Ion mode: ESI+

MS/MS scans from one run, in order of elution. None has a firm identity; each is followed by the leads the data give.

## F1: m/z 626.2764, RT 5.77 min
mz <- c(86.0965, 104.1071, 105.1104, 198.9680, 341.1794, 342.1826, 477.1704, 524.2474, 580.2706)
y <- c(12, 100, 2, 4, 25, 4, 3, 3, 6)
Fragments with one fitting formula: 104.1071 C5H14NO+, 86.0965 C5H12N+. Often a marker: 104.1071 (choline); isomers are possible.

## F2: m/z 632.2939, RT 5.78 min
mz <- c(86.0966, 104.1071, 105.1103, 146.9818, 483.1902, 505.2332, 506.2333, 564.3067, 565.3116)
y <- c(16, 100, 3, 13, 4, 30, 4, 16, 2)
Fragments with one fitting formula: 104.1071 C5H14NO+, 86.0966 C5H12N+. Often a marker: 104.1071 (choline), 86.0966 (leucine or isoleucine immonium); isomers are possible.

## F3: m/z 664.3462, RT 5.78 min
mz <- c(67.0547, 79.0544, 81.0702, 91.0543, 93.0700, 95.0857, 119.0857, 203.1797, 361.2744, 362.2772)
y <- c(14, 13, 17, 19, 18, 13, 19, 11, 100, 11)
assignment <- c("C5H7+", "C6H7+", "C6H9+", "C7H7+", "C7H9+", "C7H11+", "C9H11+", "C15H23+", "C23H37O3+", NA)
Best ion formula, uncertain: C31H55NO12P+. Class: Glycerophospholipids. Confidence 0.88.

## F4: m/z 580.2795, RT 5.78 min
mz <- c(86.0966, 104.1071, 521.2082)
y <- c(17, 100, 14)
assignment <- c("C5H12N+", "C5H14NO+", "C25H39KO7P+ (C3H9N lost)")
Tentatively the lipid LPC 20:5 (C28H48NO7P, [M+K]+). Confidence 0.60.

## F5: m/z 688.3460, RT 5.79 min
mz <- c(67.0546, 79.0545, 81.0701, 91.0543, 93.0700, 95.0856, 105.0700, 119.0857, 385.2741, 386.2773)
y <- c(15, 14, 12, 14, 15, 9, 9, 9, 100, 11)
assignment <- c("C5H7+", "C6H7+", "C6H9+", "C7H7+", "C7H9+", "C7H11+", "C8H9+", "C9H11+", "C25H37O3+", NA)
Best ion formula, uncertain: C33H55NO12P+. Confidence 0.69.

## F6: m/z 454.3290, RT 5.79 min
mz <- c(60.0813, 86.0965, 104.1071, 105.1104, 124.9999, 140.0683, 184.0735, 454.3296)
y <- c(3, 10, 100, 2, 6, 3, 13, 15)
assignment <- c(NA, "C5H12N+", "C5H14NO+", NA, "C2H6O4P+", NA, "C5H15NO4P+", "C22H49NO6P+ precursor")
Probably LPC O-14:0, C22H48NO6P, as [M+H]+. Confidence 0.80.

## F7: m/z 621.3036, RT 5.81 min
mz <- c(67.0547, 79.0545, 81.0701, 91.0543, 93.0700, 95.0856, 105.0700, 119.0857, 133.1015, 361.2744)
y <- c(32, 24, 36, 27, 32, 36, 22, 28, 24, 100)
assignment <- c("C5H7+", "C6H7+", "C6H9+", "C7H7+", "C7H9+", "C7H11+", "C8H9+", "C9H11+", "C10H13+", "C23H37O3+")
Tentatively the lipid LPI 20:4 (C29H49O12P, [M+H]+). Confidence 0.55.

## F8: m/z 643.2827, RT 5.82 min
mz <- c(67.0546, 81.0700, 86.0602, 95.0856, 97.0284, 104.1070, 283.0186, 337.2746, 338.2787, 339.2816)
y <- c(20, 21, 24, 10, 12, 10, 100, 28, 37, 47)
Fragments with one fitting formula: 104.1070 C5H14NO+, 95.0856 C7H11+, 86.0602 C4H8NO+, 81.0700 C6H9+, 67.0546 C5H7+.

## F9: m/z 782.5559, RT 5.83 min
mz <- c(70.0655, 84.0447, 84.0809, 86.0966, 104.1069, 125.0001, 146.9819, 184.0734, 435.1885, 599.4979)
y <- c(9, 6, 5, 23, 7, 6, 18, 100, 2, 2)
Fragments with one fitting formula: 104.1069 C5H14NO+, 86.0966 C5H12N+, 84.0447 C4H6NO+, 70.0655 C4H8N+.

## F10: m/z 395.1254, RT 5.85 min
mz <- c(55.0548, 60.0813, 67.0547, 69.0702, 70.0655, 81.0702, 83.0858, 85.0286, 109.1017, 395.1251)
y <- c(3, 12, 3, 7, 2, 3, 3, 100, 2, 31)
Fragments with one fitting formula: 85.0286 C4H5O2+, 69.0702 C5H9+, 60.0813 C3H10N+. Often a marker: 85.0286 (the acylcarnitine marker); isomers are possible.

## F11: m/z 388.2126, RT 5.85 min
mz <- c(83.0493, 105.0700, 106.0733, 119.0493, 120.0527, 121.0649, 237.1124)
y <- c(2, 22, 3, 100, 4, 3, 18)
assignment <- c(NA, "C8H9+", NA, "C8H7O+", NA, NA, "C13H17O4+")
Ion C22H30NO5+, likely [M+NH4]+ of C22H26O5; structure open. Confidence 0.83.

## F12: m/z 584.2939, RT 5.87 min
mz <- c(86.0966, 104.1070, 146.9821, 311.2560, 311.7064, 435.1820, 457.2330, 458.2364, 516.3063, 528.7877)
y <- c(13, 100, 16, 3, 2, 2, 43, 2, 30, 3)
Fragments with one fitting formula: 104.1070 C5H14NO+, 86.0966 C5H12N+. Often a marker: 104.1070 (choline); isomers are possible.

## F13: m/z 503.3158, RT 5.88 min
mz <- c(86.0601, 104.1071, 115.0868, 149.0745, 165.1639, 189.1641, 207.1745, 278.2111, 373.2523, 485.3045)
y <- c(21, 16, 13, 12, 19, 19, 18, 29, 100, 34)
assignment <- c("C4H8NO+", "C5H14NO+", "C5H11N2O+", "C5H13N2OS+", "C12H21+", "C14H21+", "C14H23O+", "C17H28NO2+", "C19H37N2O3S+", "C25H45N2O5S+ (H2O lost)")
Best ion formula, uncertain: C25H47N2O6S+. Confidence 0.69.

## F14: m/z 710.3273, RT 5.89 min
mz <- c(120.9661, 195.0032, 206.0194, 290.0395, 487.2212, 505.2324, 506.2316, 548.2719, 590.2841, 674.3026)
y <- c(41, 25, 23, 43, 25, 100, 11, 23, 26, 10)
assignment <- c(NA, "C3H9NaO6P+", "C4H10NNaO5P+", "C8H14NNaO7P+", "C25H37NaO6P+", "C25H39NaO7P+", "C26H37NO7P+", NA, "C29H46NNaO8P+", NA)
Tentatively CCC=CCC=CCC=CCC=CCC=CCC=CCCC(=O)OC(CO)COP(=O)(O)OCCNCC1(O)OCC(O)C(O)C1O or a related isomer (C33H54NO12P, [M+Na]+). Class: Glycerophospholipids. Confidence 0.51.
Candidates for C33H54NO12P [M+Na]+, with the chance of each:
- CCC=CCC=CCC=CCC=CCC=CCC=CCCC(=O)OCC(O)COP(=O)(O)OCCNCC1(O)OCC(O)C(O)C1O 7%
- CCC=CCC=CCC=CCC=CCC=CCC=CCCC(=O)OC(CO)COP(=O)(O)OCCNCC1(O)OCC(O)C(O)C1O 6%
- none of these 87%

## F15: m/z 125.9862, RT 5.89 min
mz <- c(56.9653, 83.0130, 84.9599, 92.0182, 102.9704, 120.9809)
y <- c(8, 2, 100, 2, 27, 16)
Reads as calcium adduct ion (CaC3H4NO2+). Confidence 0.65.

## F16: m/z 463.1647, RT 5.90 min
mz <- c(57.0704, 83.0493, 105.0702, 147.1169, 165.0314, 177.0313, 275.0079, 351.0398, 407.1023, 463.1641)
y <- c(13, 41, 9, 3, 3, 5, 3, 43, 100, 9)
assignment <- c("C4H9+", "C5H7O+", "C8H9+", NA, NA, "C6H10O4P+", NA, "C12H17O8P2+", "C16H25O8P2+ (C4H8 lost)", "C20H33O8P2+ precursor")
Ion C20H33O8P2+, likely [M+H]+ of C20H32O8P2; structure open. Confidence 0.75.
Candidates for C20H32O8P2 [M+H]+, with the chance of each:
- COP1(=O)OCC2(CO1)COP(=O)(Oc1ccc(C(C)(C)C)cc1C(C)(C)C)OC2 (in silico) 16%
- none of these 84%

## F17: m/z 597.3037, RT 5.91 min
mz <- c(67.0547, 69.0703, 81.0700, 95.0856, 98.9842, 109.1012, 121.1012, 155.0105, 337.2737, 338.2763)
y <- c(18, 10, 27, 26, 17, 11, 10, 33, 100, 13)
assignment <- c("C5H7+", "C5H9+", "C6H9+", "C7H11+", "H4O4P+", "C8H13+", "C9H13+", "C3H8O5P+", "C21H37O3+", NA)
Tentatively the lipid LPI 18:2 (C27H49O12P, [M+H]+). Confidence 0.59.

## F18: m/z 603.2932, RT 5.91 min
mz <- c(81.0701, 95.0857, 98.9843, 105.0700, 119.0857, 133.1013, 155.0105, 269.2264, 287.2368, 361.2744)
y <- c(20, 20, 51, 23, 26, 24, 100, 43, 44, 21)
assignment <- c("C6H9+", "C7H11+", "H4O4P+", "C8H9+", "C9H11+", "C10H13+", "C3H8O5P+", "C20H29+", "C20H31O+", "C23H37O3+")
Best ion formula, uncertain: C29H48O11P+. Confidence 0.69.

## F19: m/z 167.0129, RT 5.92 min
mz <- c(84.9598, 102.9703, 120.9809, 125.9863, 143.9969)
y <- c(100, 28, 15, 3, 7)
Likely inorganic or metal-containing ion. Confidence 0.80.

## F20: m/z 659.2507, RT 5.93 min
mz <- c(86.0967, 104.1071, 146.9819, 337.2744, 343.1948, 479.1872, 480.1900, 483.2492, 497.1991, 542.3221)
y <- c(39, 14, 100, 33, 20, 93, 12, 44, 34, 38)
Neutral losses: C6H10O5 to 497.1991, C6H12O6 to 479.1872. Fragments with one fitting formula: 104.1071 C5H14NO+, 86.0967 C5H12N+. Often a marker: 86.0967 (leucine or isoleucine immonium); isomers are possible.

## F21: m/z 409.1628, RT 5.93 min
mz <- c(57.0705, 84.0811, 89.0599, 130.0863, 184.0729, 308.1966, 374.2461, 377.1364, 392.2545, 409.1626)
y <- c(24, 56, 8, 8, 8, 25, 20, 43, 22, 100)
Neutral losses: CH4O to 377.1364. Fragments with one fitting formula: 89.0599 C4H9O2+, 84.0811 C5H10N+, 57.0705 C4H9+. Often a marker: 84.0811 (lysine or pipecolate immonium); isomers are possible.

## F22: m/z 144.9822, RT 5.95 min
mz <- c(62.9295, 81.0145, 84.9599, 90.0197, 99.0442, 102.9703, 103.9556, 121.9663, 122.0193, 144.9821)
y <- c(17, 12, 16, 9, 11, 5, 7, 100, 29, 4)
Likely inorganic or metal-containing ion. Confidence 0.80.

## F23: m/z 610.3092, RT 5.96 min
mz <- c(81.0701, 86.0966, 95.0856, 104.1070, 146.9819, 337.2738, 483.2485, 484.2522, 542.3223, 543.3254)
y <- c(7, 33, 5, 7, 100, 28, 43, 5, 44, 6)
Fragments with one fitting formula: 104.1070 C5H14NO+, 86.0966 C5H12N+, 81.0701 C6H9+.

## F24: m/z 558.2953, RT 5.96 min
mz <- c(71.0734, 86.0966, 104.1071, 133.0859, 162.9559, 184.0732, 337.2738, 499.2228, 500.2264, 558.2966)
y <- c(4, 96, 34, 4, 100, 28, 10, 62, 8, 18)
assignment <- c(NA, "C5H12N+", "C5H14NO+", NA, "C2H5KO4P+", NA, "C21H37O3+", "C23H41KO7P+ (C3H9N lost)", NA, "C26H50KNO7P+ precursor")
Probably LPC 18:2, C26H50NO7P, as [M+K]+. Confidence 0.81.

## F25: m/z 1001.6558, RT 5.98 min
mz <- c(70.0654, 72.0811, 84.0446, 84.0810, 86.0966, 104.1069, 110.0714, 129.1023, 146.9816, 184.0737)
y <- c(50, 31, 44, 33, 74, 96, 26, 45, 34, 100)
Fragments with one fitting formula: 129.1023 C6H13N2O+, 110.0714 C5H8N3+, 104.1069 C5H14NO+, 86.0966 C5H12N+, 84.0810 C5H10N+, 84.0446 C4H6NO+, 72.0811 C4H10N+, 70.0654 C4H8N+. Often a marker: 110.0714 (histidine immonium), 104.1069 (choline), 84.0810 (lysine or pipecolate immonium); isomers are possible.

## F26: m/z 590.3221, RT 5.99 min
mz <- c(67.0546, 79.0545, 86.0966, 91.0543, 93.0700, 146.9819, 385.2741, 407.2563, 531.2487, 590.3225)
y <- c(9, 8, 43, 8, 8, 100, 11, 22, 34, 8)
assignment <- c("C5H7+", "C6H7+", "C5H12N+", "C7H7+", "C7H9+", "C2H5NaO4P+", "C25H37O3+", NA, "C27H41NaO7P+ (C3H9N lost)", "C30H50NNaO7P+ precursor")
Tentatively the lipid LPC 22:6 (C30H50NO7P, [M+Na]+). Confidence 0.60.

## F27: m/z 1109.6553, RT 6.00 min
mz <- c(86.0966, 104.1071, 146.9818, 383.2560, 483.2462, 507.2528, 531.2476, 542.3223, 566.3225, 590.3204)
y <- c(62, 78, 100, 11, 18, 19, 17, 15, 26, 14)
assignment <- c("C5H12N+", "C5H14NO+", "C2H5NaO4P+", NA, NA, NA, NA, NA, NA, NA)
Best ion formula, uncertain: C56H100N2NaO14P2+. Class: Glycerophospholipids. Confidence 0.85.

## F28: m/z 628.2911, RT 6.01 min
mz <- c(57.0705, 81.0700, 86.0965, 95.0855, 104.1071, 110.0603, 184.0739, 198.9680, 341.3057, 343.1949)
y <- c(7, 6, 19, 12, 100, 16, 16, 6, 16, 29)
Fragments with one fitting formula: 110.0603 C6H8NO+, 104.1071 C5H14NO+, 95.0855 C7H11+, 86.0965 C5H12N+, 81.0700 C6H9+, 57.0705 C4H9+. Often a marker: 104.1071 (choline); isomers are possible.

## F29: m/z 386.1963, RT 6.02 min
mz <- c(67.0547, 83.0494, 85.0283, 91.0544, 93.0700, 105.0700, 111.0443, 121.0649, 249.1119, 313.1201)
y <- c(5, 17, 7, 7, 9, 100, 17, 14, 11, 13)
assignment <- c("C5H7+", "C5H7O+", "C4H5O2+", "C7H7+", "C7H9+", "C8H9+", "C6H7O2+", "C8H9O+", "C14H17O4+", NA)
Ion C22H28NO5+, likely [M+NH4]+ of C22H24O5; structure open. Confidence 0.84.

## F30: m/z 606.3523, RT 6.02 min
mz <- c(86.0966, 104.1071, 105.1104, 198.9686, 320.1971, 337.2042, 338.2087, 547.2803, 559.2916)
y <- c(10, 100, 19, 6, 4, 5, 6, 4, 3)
assignment <- c("C5H12N+", "C5H14NO+", NA, NA, NA, NA, NA, "C28H45NaO7P+ (C3H9N lost)", NA)
Tentatively the lipid LPC 23:5 (C31H54NO7P, [M+Na]+). Confidence 0.50.

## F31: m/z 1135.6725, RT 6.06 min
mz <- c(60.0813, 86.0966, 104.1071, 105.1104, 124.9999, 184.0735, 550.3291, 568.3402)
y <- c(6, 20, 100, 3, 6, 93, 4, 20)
assignment <- c("C3H10N+", "C5H12N+", "C5H14NO+", NA, "C2H6O4P+", "C5H15NO4P+", NA, NA)
Best ion formula, uncertain: C60H101N2O14P2+. Class: Glycerophospholipids. Confidence 0.81.

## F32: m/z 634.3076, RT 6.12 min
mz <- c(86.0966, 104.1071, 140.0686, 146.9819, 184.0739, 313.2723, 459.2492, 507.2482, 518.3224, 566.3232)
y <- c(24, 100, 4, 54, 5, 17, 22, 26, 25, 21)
Fragments with one fitting formula: 104.1071 C5H14NO+, 86.0966 C5H12N+. Often a marker: 104.1071 (choline); isomers are possible.

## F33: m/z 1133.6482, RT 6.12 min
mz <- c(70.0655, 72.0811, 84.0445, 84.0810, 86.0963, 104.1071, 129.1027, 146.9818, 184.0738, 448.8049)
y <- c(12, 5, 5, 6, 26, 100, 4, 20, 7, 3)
assignment <- c("C4H8N+", "C4H10N+", "C4H6NO+", "C5H10N+", "C5H12N+", "C5H14NO+", "C6H13N2O+", "C2H5NaO4P+", NA, NA)
Tentatively the lipid LPC 21:5 (C29H50NO7P, [2M+Na]+). Another ion of the same compound would help confirm this. Confidence 0.63.

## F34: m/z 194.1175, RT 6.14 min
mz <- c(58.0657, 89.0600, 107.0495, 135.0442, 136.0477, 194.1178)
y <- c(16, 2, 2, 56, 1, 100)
assignment <- c("C3H8N+", NA, "C7H7O+ (C4H9NO lost)", "C8H7O2+ (C3H9N lost)", NA, "C11H16NO2+ precursor")
[M]+ of C11H16NO2; best candidate, uncertain: (4-carboxyphenyl)methyl-trimethylazanium, C[N+](C)(C)Cc1ccc(C(=O)O)cc1. Confidence 0.58.
Candidates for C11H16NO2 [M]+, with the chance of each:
- (4-carboxyphenyl)methyl-trimethylazanium, C[N+](C)(C)Cc1ccc(C(=O)O)cc1 58%
- (3-carboxyphenyl)methyl-trimethylazanium, C[N+](C)(C)Cc1cccc(C(=O)O)c1 6%
- none of these 36%
